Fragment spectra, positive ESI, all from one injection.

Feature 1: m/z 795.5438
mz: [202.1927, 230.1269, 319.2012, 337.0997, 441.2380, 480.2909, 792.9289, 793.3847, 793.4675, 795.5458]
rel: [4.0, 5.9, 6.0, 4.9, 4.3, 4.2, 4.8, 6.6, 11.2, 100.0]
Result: The ion is C39H80NaO14+. Another ion of the same compound would help confirm this. Retention time: 344 s.

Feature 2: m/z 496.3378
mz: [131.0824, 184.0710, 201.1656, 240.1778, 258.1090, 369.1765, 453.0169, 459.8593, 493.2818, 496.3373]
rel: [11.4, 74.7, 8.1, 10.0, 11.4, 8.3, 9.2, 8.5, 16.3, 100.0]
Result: Best ion formula, uncertain: C24H51NO7P+. A better scan would help confirm this. Retention time: 345 s.

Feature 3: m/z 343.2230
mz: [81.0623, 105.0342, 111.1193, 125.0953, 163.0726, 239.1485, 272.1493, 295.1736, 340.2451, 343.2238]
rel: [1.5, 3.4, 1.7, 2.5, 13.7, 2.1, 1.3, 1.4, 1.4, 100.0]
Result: Likely Grindelic acid, CC1=CCC2C(C)(C)CCCC2(C)C12CCC(C)(CC(=O)O)O2 (C20H32O3, [M+Na]+). A better scan would help confirm this. Retention time: 346 s.
Assigned peaks: m/z 125.0953 C8H13O+; m/z 163.0726 C8H12NaO2+; m/z 343.2238 precursor
Candidates for C20H32O3 [M+Na]+, with the chance of each: Grindelic acid, CC1=CCC2C(C)(C)CCCC2(C)C12CCC(C)(CC(=O)O)O2 76%; none of these 24%

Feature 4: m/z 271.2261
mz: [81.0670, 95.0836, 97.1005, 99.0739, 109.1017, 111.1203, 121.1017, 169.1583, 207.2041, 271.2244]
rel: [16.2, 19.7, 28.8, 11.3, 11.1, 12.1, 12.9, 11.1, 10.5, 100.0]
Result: Best ion formula, uncertain: C16H31O3+. Retention time: 347 s.

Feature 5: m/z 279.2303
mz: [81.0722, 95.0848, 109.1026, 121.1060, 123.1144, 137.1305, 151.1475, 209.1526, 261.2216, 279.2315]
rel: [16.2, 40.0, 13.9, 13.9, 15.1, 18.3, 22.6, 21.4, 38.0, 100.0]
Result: Best ion formula, uncertain: C18H31O2+. Retention time: 347 s.

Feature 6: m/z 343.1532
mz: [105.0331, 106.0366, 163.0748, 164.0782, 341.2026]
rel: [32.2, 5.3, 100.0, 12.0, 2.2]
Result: [M+H]+ of C20H22O5; probably Di(propylene glycol) dibenzoate, CC(COCC(C)OC(=O)c1ccccc1)OC(=O)c1ccccc1 or a near isomer. Class: Benzene and substituted derivatives. Retention time: 348 s.
Assigned peaks: m/z 105.0331 C7H5O+; m/z 163.0748 C10H11O2+
Candidates for C20H22O5 [M+H]+, with the chance of each: Di(propylene glycol) dibenzoate, CC(COCC(C)OC(=O)c1ccccc1)OC(=O)c1ccccc1 34%; 2-(2-benzoyloxypropoxy)propyl benzoate, CC(COC(=O)c1ccccc1)OCC(C)OC(=O)c1ccccc1 11%; 3-(3-benzoyloxypropoxy)propyl benzoate, O=C(OCCCOCCCOC(=O)c1ccccc1)c1ccccc1 10%; 2-(1-benzoyloxypropan-2-yloxy)propyl benzoate, CC(COC(=O)c1ccccc1)OC(C)COC(=O)c1ccccc1 9%; none of these 36%

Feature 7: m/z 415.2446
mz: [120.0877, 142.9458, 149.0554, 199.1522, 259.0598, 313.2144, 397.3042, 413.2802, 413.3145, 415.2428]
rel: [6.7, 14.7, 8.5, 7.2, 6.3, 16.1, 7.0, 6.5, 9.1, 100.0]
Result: Best ion formula, uncertain: C23H36NaO5+. A better scan would help confirm this. Retention time: 350 s.

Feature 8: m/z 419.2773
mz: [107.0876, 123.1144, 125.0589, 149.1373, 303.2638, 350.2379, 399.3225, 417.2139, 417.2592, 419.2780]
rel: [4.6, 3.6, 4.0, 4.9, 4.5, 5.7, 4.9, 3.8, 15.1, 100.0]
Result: Best ion formula, uncertain: C25H39O5+. A better scan would help confirm this. Retention time: 351 s.

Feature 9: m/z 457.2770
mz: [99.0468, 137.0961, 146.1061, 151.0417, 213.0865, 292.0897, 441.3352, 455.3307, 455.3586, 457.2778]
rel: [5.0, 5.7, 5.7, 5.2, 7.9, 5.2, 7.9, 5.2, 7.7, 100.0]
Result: The ion is C22H42NaO8+. Another ion of the same compound would help confirm this. Retention time: 353 s.

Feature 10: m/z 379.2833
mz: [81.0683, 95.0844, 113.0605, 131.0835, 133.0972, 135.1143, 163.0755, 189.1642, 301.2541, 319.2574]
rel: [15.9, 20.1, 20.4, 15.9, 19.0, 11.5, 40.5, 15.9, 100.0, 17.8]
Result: Best ion formula, uncertain: C23H39O4+. Retention time: 353 s.

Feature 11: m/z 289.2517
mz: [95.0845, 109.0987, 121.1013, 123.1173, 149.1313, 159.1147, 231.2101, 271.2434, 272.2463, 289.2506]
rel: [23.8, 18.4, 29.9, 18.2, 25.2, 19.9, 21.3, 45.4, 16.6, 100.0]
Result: The ion is C20H33O+. Retention time: 354 s.

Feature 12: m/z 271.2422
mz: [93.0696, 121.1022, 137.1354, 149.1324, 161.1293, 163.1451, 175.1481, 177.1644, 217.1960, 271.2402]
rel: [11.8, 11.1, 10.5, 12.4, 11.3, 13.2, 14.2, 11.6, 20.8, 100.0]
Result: Best ion formula, uncertain: C20H31+. Retention time: 354 s.

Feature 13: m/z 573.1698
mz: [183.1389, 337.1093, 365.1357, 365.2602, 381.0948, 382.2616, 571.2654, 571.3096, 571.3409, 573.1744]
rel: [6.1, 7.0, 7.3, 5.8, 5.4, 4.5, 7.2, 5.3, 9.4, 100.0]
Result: Best ion formula, uncertain: C30H30NaO10+. A better scan would help confirm this. Retention time: 355 s.

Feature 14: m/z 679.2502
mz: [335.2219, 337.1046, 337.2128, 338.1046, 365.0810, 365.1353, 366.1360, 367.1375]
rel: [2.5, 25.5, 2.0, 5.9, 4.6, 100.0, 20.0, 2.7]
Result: Candidate ion formulas, none certain: C38H40NaO10+, score 0.37. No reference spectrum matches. Retention time: 360 s.

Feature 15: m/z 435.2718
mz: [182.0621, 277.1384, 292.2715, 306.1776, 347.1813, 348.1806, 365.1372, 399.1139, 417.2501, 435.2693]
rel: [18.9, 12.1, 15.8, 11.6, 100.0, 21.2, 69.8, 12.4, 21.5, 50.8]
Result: No confident formula. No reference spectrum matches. Retention time: 360 s.

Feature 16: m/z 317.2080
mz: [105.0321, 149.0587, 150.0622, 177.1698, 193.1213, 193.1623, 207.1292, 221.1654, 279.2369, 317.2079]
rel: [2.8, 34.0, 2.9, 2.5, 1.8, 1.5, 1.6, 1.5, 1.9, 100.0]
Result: Best ion formula, uncertain: C18H30NaO3+. Retention time: 360 s.
Assigned peaks: m/z 105.0321 C7H5O+; m/z 149.0587 C9H9O2+; m/z 193.1213 C12H17O2+; m/z 317.2079 precursor

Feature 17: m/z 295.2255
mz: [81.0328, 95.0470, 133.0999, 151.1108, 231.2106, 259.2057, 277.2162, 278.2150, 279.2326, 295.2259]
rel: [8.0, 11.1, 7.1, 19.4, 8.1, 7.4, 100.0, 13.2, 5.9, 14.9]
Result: C18H31O3+; most likely C18H30O3 as [M+H]+. No structure assigned. Retention time: 360 s.
Assigned peaks: m/z 81.0328 C5H5O+; m/z 133.0999 C10H13+; m/z 151.1108 C10H15O+; m/z 231.2106 C17H27+; m/z 259.2057 C18H27O+; m/z 277.2162 C18H29O2+

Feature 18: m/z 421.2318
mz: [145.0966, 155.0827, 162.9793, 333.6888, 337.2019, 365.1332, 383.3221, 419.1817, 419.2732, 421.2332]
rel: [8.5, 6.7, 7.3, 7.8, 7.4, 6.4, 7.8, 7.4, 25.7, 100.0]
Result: Best ion formula, uncertain: C18H39NaO7P+. Retention time: 361 s.

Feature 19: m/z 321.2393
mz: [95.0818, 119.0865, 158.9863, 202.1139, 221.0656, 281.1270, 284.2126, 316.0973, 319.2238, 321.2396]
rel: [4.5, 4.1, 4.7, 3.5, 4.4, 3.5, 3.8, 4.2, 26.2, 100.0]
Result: Best ion formula, uncertain: C18H34NaO3+. A better scan would help confirm this. Retention time: 361 s.

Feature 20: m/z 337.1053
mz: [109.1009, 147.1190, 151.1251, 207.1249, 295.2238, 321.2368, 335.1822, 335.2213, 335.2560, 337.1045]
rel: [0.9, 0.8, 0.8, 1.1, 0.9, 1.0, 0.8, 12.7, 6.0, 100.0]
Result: The ion is C18H18NaO5+. Another ion of the same compound would help confirm this. Retention time: 363 s.

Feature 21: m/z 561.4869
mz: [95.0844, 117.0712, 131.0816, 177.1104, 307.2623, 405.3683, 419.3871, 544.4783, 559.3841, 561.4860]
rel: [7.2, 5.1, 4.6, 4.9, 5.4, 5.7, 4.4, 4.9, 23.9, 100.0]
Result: Best ion formula, uncertain: C36H65O4+. A better scan would help confirm this. Retention time: 363 s.

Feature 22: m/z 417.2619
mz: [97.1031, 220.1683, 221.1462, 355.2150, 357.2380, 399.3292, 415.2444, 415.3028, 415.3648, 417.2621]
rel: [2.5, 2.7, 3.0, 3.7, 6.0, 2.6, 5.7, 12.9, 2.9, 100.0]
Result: Best ion formula, uncertain: C23H38NaO5+. A better scan would help confirm this. Retention time: 364 s.

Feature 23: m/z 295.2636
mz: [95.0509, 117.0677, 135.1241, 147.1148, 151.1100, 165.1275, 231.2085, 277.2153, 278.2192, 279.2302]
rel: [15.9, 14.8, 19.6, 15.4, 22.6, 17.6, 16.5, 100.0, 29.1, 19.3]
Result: The ion is C19H35O2+. A better scan would help confirm this. Much of the strong signal is not assigned to this ion. Retention time: 364 s.

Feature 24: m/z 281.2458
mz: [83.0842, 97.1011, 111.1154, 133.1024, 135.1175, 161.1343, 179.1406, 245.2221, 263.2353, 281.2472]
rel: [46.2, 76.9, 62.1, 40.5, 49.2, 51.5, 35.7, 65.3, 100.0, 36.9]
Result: The ion is C18H33O2+. A better scan would help confirm this. Retention time: 365 s.

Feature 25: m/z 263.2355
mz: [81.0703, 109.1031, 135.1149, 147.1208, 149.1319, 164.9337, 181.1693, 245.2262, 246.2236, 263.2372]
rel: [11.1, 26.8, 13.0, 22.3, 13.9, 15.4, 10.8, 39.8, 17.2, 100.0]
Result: Best ion formula, uncertain: C18H31O+. Retention time: 366 s.

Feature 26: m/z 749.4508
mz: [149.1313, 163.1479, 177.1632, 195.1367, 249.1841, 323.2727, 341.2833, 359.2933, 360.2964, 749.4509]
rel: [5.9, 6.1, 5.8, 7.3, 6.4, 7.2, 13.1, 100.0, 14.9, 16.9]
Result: Small ions: 163.1479 C12H19+, 149.1313 C11H17+. No confident formula. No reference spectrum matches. Retention time: 368 s.

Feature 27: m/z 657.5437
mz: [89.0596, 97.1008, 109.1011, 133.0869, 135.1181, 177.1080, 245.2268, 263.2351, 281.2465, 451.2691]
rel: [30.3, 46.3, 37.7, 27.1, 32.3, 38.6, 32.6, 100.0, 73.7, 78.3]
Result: Best ion formula, uncertain: C42H73O5+. Retention time: 370 s.

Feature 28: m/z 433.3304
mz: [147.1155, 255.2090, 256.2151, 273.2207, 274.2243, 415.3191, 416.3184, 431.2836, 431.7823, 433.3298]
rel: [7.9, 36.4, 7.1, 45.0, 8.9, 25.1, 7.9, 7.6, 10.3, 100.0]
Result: The ion is C27H45O4+. A better scan would help confirm this. Retention time: 375 s.
Assigned peaks: m/z 147.1155 C11H15+; m/z 255.2090 C19H27+; m/z 273.2207 C19H29O+; m/z 415.3191 C27H43O3+; m/z 433.3298 precursor
Candidates for C27H44O4 [M+H]+, with the chance of each: CC1COC(C2(O)OC3CC4C5CCC6CC(O)CCC6(C)C5CCC4(C)C3C2C)C1 16%; Barbourgenin, CC1C2C(CC3C4CCC5CC(O)CCC5(C)C4CCC32C)OC12CCC(CO)CO2 7%; CC1COC2(OC3CC4C5CCC6CC(O)CCC6(C)C5CCC4(C)C3C2C)C(O)C1 6%; CC1COC2(OC3CC4C5CCC6CC(O)CCC6(C)C5CCC4(C)C3C2C)C1CO 3%; none of these 68%

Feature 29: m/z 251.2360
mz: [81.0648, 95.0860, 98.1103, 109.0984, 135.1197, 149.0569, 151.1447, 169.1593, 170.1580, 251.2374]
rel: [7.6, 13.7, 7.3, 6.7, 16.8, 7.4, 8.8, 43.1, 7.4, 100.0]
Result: The ion is C17H31O+. A better scan would help confirm this. Retention time: 376 s.

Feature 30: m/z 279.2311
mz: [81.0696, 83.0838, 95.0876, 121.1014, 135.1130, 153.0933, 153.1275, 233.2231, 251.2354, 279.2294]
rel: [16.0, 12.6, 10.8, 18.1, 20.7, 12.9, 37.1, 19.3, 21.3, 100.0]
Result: The ion is C18H31O2+. Retention time: 378 s.

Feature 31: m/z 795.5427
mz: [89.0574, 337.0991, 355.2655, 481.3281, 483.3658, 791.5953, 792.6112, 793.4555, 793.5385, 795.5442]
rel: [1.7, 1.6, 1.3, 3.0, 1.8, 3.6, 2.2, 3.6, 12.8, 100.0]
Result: Best ion formula, uncertain: C39H80NaO14+. Another ion of the same compound would help confirm this. Retention time: 378 s.

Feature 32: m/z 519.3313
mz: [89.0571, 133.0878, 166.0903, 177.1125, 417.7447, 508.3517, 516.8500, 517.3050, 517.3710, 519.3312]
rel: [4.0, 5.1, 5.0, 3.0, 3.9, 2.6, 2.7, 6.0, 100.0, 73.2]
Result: Best ion formula, uncertain: C30H47O7+. This spectrum alone may not be enough to confirm it. Retention time: 378 s.

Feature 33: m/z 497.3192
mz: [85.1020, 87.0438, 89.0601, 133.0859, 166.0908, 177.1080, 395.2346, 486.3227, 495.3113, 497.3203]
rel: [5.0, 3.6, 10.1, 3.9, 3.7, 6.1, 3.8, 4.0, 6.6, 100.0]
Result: Small ions: 133.0859 C6H13O3+, 89.0601 C4H9O2+, 87.0438 C4H7O2+. No confident formula. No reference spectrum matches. Retention time: 378 s.

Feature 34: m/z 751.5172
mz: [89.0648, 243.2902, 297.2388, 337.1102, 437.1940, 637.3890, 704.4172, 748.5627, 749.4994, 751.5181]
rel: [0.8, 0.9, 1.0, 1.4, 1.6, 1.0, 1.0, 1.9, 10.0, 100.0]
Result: Best ion formula, uncertain: C37H76NaO13+. Another ion of the same compound would help confirm this. Retention time: 379 s.

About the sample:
Source: Homo sapiens
Mass spectrometer: maXis
Material: feces
Dataset: Danone fermentation study
